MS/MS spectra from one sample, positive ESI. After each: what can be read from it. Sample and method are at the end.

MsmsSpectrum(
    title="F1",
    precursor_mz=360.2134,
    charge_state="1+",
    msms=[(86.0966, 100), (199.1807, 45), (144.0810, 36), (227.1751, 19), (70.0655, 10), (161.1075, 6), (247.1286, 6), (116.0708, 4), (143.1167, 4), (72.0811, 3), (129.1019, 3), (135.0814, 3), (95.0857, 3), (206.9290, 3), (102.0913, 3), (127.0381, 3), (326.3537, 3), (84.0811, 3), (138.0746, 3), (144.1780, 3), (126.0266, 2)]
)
C16H30N3O6+; most likely C16H29N3O6 as [M+H]+. No structure assigned. Retention time: 82 s.
Fragment ions: 247.1286 = C10H19N2O5+; 227.1751 = C12H23N2O2+; 199.1807 = C11H23N2O+; 161.1075 = C10H13N2+; 144.0810 = C10H10N+; 116.0708 = C5H10NO2+; 86.0966 = C5H12N+; 70.0655 = C4H8N+
Possible structures for C16H29N3O6 [M+H]+ (probability): Ile-Ile-Asp, CCC(C)C(N)C(=O)NC(C(=O)NC(CC(=O)O)C(=O)O)C(C)CC, p=11%; Ile-Leu-Asp, CCC(C)C(N)C(=O)NC(CC(C)C)C(=O)NC(CC(=O)O)C(=O)O, p=9%; Leu-Ile-Asp, CCC(C)C(NC(=O)C(N)CC(C)C)C(=O)NC(CC(=O)O)C(=O)O, p=8%; Leu-Leu-Asp, CC(C)CC(N)C(=O)NC(CC(C)C)C(=O)NC(CC(=O)O)C(=O)O, p=6%; other, p=66%

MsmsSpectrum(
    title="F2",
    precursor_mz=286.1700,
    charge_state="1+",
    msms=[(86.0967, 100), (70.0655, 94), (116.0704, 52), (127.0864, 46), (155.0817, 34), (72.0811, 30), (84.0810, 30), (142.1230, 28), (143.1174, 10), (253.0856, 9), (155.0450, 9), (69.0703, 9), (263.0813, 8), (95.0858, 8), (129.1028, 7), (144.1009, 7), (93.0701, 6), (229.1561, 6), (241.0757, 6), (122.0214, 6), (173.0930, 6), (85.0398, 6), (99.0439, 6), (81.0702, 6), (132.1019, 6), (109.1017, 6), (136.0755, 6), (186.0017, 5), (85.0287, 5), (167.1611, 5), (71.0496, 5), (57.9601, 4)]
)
Small ions: 142.1230 C8H16NO+, 129.1028 C6H13N2O+, 109.1017 C8H13+, 95.0858 C7H11+, 93.0701 C7H9+, 86.0967 C5H12N+, 85.0398 C3H5N2O+, 85.0287 C4H5O2+, 84.0810 C5H10N+, 81.0702 C6H9+, 72.0811 C4H10N+, 70.0655 C4H8N+, 69.0703 C5H9+. Often a marker: 86.0967 (leucine or isoleucine immonium), 84.0810 (lysine or pipecolate immonium), 70.0655 (proline immonium); isomers are possible. Retention time: 89 s.

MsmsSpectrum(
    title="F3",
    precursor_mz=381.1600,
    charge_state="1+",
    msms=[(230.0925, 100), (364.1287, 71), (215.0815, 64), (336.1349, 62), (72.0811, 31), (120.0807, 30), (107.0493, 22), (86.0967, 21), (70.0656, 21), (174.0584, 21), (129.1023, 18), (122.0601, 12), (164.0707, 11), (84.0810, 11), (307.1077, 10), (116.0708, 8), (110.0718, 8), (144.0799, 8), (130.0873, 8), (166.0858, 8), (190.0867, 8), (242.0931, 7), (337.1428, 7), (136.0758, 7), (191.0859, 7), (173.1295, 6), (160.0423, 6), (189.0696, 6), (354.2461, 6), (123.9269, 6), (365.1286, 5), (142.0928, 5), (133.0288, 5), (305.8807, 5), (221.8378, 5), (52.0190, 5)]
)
Small ions: 136.0758 C8H10NO+, 129.1023 C6H13N2O+, 122.0601 C7H8NO+, 120.0807 C8H10N+, 116.0708 C5H10NO2+, 107.0493 C7H7O+, 86.0967 C5H12N+, 84.0810 C5H10N+, 72.0811 C4H10N+, 70.0656 C4H8N+. Often a marker: 120.0807 (phenylalanine immonium), 86.0967 (leucine or isoleucine immonium), 70.0656 (proline immonium); isomers are possible. Retention time: 89 s.

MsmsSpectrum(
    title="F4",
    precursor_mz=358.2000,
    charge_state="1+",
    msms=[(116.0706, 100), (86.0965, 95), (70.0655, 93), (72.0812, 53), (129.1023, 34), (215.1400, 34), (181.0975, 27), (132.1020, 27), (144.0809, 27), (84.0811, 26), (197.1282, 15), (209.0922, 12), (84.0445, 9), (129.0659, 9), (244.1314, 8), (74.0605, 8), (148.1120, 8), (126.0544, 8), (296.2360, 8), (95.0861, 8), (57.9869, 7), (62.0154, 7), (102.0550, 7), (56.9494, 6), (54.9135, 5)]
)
Small ions: 148.1120 C10H14N+, 144.0809 C10H10N+, 132.1020 C6H14NO2+, 129.1023 C6H13N2O+, 129.0659 C5H9N2O2+, 116.0706 C5H10NO2+, 102.0550 C4H8NO2+, 95.0861 C7H11+, 86.0965 C5H12N+, 84.0811 C5H10N+, 84.0445 C4H6NO+, 74.0605 C3H8NO+, 72.0812 C4H10N+, 70.0655 C4H8N+. Often a marker: 86.0965 (leucine or isoleucine immonium), 84.0811 (lysine or pipecolate immonium), 70.0655 (proline immonium); isomers are possible. Retention time: 90 s.

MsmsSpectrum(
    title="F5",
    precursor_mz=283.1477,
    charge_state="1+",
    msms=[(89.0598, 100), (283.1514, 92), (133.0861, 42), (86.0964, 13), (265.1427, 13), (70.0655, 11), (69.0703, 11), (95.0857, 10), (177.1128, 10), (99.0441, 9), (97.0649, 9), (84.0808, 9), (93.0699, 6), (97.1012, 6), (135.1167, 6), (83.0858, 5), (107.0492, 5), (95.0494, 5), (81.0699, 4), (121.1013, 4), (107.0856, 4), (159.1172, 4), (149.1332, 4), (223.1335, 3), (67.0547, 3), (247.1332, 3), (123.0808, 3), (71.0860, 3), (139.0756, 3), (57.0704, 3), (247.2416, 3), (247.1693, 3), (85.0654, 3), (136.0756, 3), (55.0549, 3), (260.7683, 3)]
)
Small ions: 135.1167 C10H15+, 99.0441 C5H7O2+, 97.1012 C7H13+, 97.0649 C6H9O+, 95.0857 C7H11+, 93.0699 C7H9+, 89.0598 C4H9O2+, 86.0964 C5H12N+, 84.0808 C5H10N+, 83.0858 C6H11+, 70.0655 C4H8N+, 69.0703 C5H9+. Often a marker: 89.0598 (polyethylene glycol unit); isomers are possible. Retention time: 94 s.

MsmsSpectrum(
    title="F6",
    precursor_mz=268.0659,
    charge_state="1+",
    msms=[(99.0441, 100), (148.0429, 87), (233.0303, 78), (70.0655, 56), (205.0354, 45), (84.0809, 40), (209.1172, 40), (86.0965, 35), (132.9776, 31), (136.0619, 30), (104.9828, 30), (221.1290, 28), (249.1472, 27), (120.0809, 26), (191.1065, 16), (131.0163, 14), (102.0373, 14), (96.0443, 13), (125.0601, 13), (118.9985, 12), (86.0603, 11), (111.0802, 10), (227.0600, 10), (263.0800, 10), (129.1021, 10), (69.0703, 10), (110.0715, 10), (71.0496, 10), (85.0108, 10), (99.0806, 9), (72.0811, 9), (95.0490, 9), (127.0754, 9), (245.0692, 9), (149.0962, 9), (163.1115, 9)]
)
Small ions: 149.0962 C10H13O+, 136.0619 C5H6N5+, 125.0601 C7H9O2+, 120.0809 C8H10N+, 99.0806 C6H11O+, 86.0603 C4H8NO+, 72.0811 C4H10N+, 71.0496 C4H7O+, 70.0655 C4H8N+, 69.0703 C5H9+. Often a marker: 136.0619 (protonated adenine), 120.0809 (phenylalanine immonium), 70.0655 (proline immonium); isomers are possible. Retention time: 94 s.

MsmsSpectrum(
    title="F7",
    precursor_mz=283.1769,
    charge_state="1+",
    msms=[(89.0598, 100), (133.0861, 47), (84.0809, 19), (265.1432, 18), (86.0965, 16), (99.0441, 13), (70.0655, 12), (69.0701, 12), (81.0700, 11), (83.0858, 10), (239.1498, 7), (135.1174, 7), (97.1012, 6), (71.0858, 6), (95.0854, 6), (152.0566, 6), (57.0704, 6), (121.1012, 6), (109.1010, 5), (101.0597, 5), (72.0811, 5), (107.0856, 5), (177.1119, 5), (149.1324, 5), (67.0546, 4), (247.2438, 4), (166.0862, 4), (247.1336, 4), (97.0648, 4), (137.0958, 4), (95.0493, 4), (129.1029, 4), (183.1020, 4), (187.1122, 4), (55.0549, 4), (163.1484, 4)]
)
Small ions: 135.1174 C10H15+, 133.0861 C6H13O3+, 121.1012 C9H13+, 109.1010 C8H13+, 97.1012 C7H13+, 95.0854 C7H11+, 89.0598 C4H9O2+, 86.0965 C5H12N+, 84.0809 C5H10N+, 83.0858 C6H11+, 81.0700 C6H9+, 71.0858 C5H11+, 70.0655 C4H8N+, 69.0701 C5H9+, 57.0704 C4H9+. Often a marker: 133.0861 (polyethylene glycol unit), 89.0598 (polyethylene glycol unit), 86.0965 (leucine or isoleucine immonium); isomers are possible. Candidate ion formulas, none certain: C13H23N4O3+, score 0.21. Retention time: 95 s.

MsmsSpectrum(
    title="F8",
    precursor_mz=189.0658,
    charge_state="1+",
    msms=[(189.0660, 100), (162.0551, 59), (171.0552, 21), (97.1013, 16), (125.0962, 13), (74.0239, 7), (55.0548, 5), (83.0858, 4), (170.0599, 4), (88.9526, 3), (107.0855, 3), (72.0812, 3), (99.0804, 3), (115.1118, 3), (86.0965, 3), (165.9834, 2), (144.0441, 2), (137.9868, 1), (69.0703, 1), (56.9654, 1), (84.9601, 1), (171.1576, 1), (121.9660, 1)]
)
C10H9N2O2+; most likely C10H8N2O2 as [M+H]+. No structure assigned. Retention time: 97 s.
Fragment ions: 189.0660 = C10H9N2O2+ (precursor); 171.0552 = C10H7N2O+ (H2O lost); 162.0551 = C9H8NO2+ (HCN lost); 74.0239 = C2H4NO2+
Possible structures (probability): Caroxazone, NC(=O)CN1Cc2ccccc2OC1=O as [M+H-H2O]+, p=15%; Nc1ccc2c(c1N)C(=O)C=CC2=O as [M+H]+ (in silico), p=4%; other, p=81%

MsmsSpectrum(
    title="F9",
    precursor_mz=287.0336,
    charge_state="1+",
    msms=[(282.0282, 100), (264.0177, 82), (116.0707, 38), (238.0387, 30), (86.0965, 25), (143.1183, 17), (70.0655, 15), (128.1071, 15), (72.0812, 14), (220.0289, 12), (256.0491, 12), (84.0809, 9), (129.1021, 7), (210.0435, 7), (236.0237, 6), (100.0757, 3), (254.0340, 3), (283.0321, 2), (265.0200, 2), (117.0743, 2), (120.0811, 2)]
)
Small ions: 86.0965 C5H12N+, 84.0809 C5H10N+, 72.0812 C4H10N+, 70.0655 C4H8N+. Often a marker: 86.0965 (leucine or isoleucine immonium); isomers are possible. Retention time: 102 s.

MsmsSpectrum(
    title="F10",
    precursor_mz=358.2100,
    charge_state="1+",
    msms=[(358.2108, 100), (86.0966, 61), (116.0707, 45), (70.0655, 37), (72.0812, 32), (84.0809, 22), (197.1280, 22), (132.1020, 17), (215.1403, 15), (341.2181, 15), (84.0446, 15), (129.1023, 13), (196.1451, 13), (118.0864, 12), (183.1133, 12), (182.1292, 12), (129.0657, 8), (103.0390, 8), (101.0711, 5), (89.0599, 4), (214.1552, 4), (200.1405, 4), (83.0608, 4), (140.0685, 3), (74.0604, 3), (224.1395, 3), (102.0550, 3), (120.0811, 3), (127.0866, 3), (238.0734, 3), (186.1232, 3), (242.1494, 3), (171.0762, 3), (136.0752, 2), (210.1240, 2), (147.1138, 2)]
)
Small ions: 132.1020 C6H14NO2+, 129.1023 C6H13N2O+, 129.0657 C5H9N2O2+, 120.0811 C8H10N+, 118.0864 C5H12NO2+, 116.0707 C5H10NO2+, 103.0390 C4H7O3+, 102.0550 C4H8NO2+, 101.0711 C4H9N2O+, 89.0599 C4H9O2+, 86.0966 C5H12N+, 84.0809 C5H10N+, 84.0446 C4H6NO+, 83.0608 C4H7N2+, 74.0604 C3H8NO+, 72.0812 C4H10N+, 70.0655 C4H8N+. Often a marker: 86.0966 (leucine or isoleucine immonium), 84.0809 (lysine or pipecolate immonium), 84.0446 (glutamate or glutamine fragment); isomers are possible. Retention time: 105 s.

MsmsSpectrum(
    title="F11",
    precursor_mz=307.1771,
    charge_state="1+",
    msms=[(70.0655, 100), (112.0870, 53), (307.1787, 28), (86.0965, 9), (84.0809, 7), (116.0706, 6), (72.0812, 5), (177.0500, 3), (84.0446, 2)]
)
Small ions: 116.0706 C5H10NO2+, 112.0870 C5H10N3+, 86.0965 C5H12N+, 84.0809 C5H10N+, 70.0655 C4H8N+. Often a marker: 70.0655 (proline immonium); isomers are possible. Candidate ion formulas, none certain: C15H23N4O3+, score 0.22. Retention time: 108 s.

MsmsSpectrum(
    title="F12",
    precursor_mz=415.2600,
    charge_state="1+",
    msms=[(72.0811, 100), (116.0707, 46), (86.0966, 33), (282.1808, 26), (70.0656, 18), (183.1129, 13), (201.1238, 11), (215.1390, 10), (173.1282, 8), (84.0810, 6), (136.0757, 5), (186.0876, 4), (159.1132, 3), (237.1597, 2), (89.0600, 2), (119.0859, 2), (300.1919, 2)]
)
Small ions: 116.0707 C5H10NO2+, 86.0966 C5H12N+, 84.0810 C5H10N+, 72.0811 C4H10N+, 70.0656 C4H8N+. Often a marker: 86.0966 (leucine or isoleucine immonium), 70.0656 (proline immonium); isomers are possible. Retention time: 109 s.

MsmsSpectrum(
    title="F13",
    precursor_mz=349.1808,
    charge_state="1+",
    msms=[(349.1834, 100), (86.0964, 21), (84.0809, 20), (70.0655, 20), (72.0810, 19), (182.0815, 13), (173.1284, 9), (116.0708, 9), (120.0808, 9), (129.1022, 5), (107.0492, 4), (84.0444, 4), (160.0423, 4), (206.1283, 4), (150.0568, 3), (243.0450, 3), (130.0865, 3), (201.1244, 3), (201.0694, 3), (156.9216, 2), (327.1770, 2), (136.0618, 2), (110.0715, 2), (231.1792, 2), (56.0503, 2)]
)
Small ions: 136.0618 C5H6N5+, 130.0865 C6H12NO2+, 120.0808 C8H10N+, 116.0708 C5H10NO2+, 107.0492 C7H7O+, 86.0964 C5H12N+, 84.0809 C5H10N+, 84.0444 C4H6NO+, 72.0810 C4H10N+, 70.0655 C4H8N+, 56.0503 C3H6N+. Often a marker: 120.0808 (phenylalanine immonium), 86.0964 (leucine or isoleucine immonium), 84.0809 (lysine or pipecolate immonium); isomers are possible. Retention time: 110 s.

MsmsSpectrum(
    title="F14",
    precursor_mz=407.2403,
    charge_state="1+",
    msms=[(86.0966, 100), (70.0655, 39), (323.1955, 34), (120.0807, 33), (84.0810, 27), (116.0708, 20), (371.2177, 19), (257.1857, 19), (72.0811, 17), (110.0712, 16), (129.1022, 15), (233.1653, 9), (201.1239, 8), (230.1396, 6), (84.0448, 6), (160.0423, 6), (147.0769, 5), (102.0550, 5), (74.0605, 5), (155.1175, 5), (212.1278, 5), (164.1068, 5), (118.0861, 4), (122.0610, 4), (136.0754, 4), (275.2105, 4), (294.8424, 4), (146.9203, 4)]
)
Small ions: 120.0807 C8H10N+, 116.0708 C5H10NO2+, 110.0712 C5H8N3+, 102.0550 C4H8NO2+, 86.0966 C5H12N+, 84.0810 C5H10N+, 84.0448 C4H6NO+, 74.0605 C3H8NO+, 72.0811 C4H10N+, 70.0655 C4H8N+. Often a marker: 120.0807 (phenylalanine immonium), 110.0712 (histidine immonium), 86.0966 (leucine or isoleucine immonium); isomers are possible. Candidate ion formulas, none certain: C19H31N6O4+, score 0.10. Retention time: 110 s.

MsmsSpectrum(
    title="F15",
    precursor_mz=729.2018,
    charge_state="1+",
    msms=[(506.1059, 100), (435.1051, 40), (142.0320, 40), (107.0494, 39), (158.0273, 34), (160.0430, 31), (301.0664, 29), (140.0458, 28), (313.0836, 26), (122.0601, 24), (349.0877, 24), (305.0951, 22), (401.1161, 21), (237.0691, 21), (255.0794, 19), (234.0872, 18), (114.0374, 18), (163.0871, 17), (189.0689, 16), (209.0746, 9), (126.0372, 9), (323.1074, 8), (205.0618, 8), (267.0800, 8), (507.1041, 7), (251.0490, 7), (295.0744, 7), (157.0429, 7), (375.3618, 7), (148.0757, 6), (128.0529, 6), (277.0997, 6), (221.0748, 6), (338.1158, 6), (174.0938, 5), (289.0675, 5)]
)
Small ions: 122.0601 C7H8NO+, 107.0494 C7H7O+. Retention time: 114 s.

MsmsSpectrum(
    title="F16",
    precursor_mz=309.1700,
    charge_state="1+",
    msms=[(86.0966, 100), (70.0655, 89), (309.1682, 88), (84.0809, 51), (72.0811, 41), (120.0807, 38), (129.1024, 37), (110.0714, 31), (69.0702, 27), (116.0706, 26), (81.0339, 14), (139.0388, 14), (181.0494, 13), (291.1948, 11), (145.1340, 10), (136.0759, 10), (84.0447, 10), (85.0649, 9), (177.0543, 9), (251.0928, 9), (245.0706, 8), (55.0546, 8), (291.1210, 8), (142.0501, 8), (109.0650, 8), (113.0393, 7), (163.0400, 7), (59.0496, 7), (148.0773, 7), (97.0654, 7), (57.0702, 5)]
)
Small ions: 145.1340 C7H17N2O+, 136.0759 C8H10NO+, 129.1024 C6H13N2O+, 120.0807 C8H10N+, 116.0706 C5H10NO2+, 109.0650 C7H9O+, 97.0654 C6H9O+, 86.0966 C5H12N+, 85.0649 C5H9O+, 84.0809 C5H10N+, 84.0447 C4H6NO+, 81.0339 C5H5O+, 72.0811 C4H10N+, 70.0655 C4H8N+, 69.0702 C5H9+, 59.0496 C3H7O+, 57.0702 C4H9+, 55.0546 C4H7+. Often a marker: 120.0807 (phenylalanine immonium), 86.0966 (leucine or isoleucine immonium), 84.0809 (lysine or pipecolate immonium); isomers are possible. Retention time: 116 s.

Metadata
Organism: Homo sapiens
MS platform: Q Exactive
Study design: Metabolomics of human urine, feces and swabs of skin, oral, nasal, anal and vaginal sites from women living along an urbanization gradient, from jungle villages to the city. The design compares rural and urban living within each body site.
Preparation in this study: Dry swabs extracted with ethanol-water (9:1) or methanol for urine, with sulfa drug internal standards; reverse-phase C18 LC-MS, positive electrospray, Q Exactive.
Clinical group: healthy
Method: C18 positive ESI, Q Exactive
Extract: ethanol-water (9:1)
Material: feces
Dataset: Amerindians UrbanizationGradient
Keywords: feces, urine, skin, urban
Repository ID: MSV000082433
